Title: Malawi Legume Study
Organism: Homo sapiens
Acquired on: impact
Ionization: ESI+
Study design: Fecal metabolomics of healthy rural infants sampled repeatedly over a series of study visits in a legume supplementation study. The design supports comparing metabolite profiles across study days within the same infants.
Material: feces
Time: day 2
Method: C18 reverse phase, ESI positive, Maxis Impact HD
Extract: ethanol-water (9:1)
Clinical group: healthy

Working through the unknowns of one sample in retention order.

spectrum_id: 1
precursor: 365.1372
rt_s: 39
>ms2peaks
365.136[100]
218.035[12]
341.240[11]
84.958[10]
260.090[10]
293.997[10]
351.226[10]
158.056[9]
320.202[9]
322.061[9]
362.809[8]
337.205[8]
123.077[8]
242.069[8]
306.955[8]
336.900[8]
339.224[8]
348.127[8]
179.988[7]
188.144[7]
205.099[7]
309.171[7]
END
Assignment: Best ion formula, uncertain: C20H22NaO5+. This ion alone may not settle the call.

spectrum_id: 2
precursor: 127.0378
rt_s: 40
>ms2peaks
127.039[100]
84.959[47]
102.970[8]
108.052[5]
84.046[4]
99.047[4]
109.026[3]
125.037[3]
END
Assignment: Reads as inorganic or metal-containing ion.

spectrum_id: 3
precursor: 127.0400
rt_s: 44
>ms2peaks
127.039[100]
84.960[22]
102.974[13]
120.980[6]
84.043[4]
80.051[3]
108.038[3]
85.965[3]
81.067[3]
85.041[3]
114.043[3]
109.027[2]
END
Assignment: Best ion formula, uncertain: C6H7O3+. A better scan would help confirm this.

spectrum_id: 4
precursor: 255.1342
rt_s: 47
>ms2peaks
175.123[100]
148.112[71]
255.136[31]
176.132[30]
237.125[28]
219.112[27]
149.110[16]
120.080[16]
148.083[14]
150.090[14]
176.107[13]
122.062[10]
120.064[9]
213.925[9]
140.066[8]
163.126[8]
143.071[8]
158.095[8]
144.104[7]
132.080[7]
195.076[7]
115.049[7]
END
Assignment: [M+H]+ of C12H18N2O4; probably pyrraline, NC(CCCCn1c(C=O)ccc1CO)C(=O)O or a near isomer.
Assigned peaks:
- 120.080 = C8H10N+
- 132.080 = C9H10N+
- 143.071 = C7H11O3+
- 148.112 = C10H14N+
- 175.123 = C11H15N2+ (loss of CH4O4)
- 176.107 = C11H14NO+ (loss of CH5NO3)
- 195.076 = C9H11N2O3+ (loss of C3H8O)
- 219.112 = C12H15N2O2+ (loss of 2 H2O)
- 255.136 = C12H19N2O4+ (precursor)
Chance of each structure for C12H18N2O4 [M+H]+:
- 45% pyrraline, NC(CCCCn1c(C=O)ccc1CO)C(=O)O
- 3% CC(=O)NCC(O)CCn1c(C=O)ccc1CO (in silico)
- 52% something else

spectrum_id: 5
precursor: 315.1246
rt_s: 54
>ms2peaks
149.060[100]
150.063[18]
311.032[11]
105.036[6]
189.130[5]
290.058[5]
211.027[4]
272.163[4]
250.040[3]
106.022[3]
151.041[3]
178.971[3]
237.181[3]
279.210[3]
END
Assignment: [M+H]+ of C18H18O5; a weak lead is Diethylene glycol dibenzoate, O=C(OCCOCCOC(=O)c1ccccc1)c1ccccc1 or something close to it. A better scan would help confirm this.
Assigned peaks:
- 149.060 = C9H9O2+
Chance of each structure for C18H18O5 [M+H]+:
- 38% Diethylene glycol dibenzoate, O=C(OCCOCCOC(=O)c1ccccc1)c1ccccc1
- 62% something else

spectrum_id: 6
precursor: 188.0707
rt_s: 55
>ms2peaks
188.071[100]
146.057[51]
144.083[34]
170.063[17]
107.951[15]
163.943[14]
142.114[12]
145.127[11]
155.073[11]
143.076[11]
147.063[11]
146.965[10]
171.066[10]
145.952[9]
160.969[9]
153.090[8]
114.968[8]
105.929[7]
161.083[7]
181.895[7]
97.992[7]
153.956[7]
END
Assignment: The ion is C11H10NO2+.

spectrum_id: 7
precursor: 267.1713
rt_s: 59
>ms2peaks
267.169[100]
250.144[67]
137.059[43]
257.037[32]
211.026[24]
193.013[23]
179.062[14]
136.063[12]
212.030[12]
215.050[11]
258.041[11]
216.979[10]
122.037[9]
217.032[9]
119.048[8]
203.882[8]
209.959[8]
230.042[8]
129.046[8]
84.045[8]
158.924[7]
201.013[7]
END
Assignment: Ion C14H23N2O3+, likely [M+H]+ of C14H22N2O3; structure open.

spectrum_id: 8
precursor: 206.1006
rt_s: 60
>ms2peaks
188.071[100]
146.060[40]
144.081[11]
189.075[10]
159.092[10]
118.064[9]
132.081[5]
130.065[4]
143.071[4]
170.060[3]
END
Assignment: Fragments with one fitting formula: 144.081 C10H10N+, 132.081 C9H10N+, 118.064 C8H8N+.

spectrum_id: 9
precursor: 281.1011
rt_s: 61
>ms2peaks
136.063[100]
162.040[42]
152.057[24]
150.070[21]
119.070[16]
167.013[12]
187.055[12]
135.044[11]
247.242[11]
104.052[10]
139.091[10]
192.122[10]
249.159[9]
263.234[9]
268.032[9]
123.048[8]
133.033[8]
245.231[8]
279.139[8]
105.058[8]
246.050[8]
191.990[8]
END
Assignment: Ion C10H13N6O4+, likely [M+H]+ of C10H12N6O4; structure open. A better scan would help confirm this.
Assigned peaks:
- 136.063 = C7H8N2O+•
- 152.057 = C5H6N5O+
Chance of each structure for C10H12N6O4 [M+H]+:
- 28% 3-hydroxy-2-(7H-purin-6-ylcarbamoylamino)butanoic acid, CC(O)C(NC(=O)Nc1ncnc2nc[nH]c12)C(=O)O
- 6% 5-(6-aminopurin-9-yl)-3,4-dihydroxyoxolane-2-carboxamide, NC(=O)C1OC(n2cnc3c(N)ncnc32)C(O)C1O
- 3% CC(O)C(NC(=O)Nc1ncnc2[nH]ncc12)C(=O)O
- 63% something else

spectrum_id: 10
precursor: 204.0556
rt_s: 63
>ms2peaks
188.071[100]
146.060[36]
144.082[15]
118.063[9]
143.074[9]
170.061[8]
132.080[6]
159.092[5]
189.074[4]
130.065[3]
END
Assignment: No confident match or formula.

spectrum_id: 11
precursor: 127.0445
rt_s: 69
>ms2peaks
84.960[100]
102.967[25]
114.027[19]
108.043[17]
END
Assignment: Reads as inorganic or metal-containing ion. A better scan would help confirm this.

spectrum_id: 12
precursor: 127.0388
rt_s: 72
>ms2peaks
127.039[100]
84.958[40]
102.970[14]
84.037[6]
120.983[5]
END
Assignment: Best ion formula, uncertain: C6H7O3+. A better scan would help confirm this.

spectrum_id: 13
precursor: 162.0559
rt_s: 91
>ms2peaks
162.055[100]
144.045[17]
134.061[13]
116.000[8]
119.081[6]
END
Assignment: Best ion formula, uncertain: C9H8NO2+. Possibly formed in the source.
Assigned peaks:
- 134.061 = C8H8NO+ (loss of CO)
- 144.045 = C9H6NO+ (loss of H2O)
- 162.055 = C9H8NO2+ (precursor)

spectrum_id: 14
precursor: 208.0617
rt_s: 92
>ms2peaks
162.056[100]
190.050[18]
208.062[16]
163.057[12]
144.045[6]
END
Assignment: Ion C10H10NO4+, likely [M+H]+ of C10H9NO4; structure open. A better scan would help confirm this.
Assigned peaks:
- 162.056 = C9H8NO2+ (loss of CH2O2)
- 190.050 = C10H8NO3+ (loss of H2O)
- 208.062 = C10H10NO4+ (precursor)

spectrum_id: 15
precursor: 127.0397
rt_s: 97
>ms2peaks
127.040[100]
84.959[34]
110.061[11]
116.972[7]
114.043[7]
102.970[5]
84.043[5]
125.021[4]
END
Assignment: Reads as inorganic or metal-containing ion.

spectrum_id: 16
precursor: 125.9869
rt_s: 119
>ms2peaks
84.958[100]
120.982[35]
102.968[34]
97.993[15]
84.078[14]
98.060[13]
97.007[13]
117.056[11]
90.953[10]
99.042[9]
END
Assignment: Reads as inorganic or metal-containing ion.

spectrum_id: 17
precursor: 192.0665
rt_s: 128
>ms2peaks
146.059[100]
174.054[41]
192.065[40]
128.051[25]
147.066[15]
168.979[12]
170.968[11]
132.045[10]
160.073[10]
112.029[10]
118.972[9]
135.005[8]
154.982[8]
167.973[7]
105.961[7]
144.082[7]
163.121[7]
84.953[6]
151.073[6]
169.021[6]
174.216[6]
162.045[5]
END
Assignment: The ion is C10H10NO3+. A better scan would help confirm this.

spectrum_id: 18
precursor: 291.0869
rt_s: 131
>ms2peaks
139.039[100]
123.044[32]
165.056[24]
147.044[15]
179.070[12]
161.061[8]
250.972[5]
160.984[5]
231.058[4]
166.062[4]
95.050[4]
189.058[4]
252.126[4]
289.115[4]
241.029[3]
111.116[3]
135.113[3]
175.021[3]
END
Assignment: [M+H]+ of C15H14O6; probably epicatechin, Oc1cc(O)c2c(c1)OC(c1ccc(O)c(O)c1)C(O)C2 or a near isomer. Class: Flavonoids.
Assigned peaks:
- 123.044 = C7H7O2+
- 139.039 = C7H7O3+
- 147.044 = C9H7O2+
- 179.070 = C10H11O3+
Chance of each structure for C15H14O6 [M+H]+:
- 40% epicatechin, Oc1cc(O)c2c(c1)OC(c1ccc(O)c(O)c1)C(O)C2
- 60% something else

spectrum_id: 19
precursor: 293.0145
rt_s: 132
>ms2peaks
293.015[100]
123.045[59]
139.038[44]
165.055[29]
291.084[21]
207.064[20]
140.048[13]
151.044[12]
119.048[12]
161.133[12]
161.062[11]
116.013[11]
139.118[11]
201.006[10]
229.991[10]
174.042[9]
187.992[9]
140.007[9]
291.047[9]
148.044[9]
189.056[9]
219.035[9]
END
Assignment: Best ion formula, uncertain: C9H10N4NaO2S2+. A better scan would help confirm this.

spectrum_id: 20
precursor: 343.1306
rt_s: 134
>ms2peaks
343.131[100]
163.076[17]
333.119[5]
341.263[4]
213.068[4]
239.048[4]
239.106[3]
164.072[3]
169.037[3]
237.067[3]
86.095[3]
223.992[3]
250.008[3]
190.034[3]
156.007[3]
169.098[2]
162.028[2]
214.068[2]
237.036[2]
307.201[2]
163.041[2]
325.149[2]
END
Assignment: Best ion formula, uncertain: C18H19N2O5+. A better scan would help confirm this.

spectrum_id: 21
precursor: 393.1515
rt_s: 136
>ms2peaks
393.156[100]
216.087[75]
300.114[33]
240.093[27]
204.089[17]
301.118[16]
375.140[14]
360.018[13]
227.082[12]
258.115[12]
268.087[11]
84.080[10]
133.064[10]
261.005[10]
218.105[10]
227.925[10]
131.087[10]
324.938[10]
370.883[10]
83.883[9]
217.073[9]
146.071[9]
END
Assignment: Mass differences fit H2O to 375.140. Fragments with one fitting formula: 146.071 C8H8N3+, 84.080 C5H10N+.

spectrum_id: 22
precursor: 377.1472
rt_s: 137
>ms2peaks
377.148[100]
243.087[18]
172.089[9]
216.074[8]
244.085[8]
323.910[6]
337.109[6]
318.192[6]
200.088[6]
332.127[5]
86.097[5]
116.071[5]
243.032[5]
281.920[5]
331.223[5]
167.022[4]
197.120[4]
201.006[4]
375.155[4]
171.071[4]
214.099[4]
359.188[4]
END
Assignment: Fragments with one fitting formula: 116.071 C5H10NO2+, 86.097 C5H12N+. Possible markers: 86.097 (leucine or isoleucine immonium).
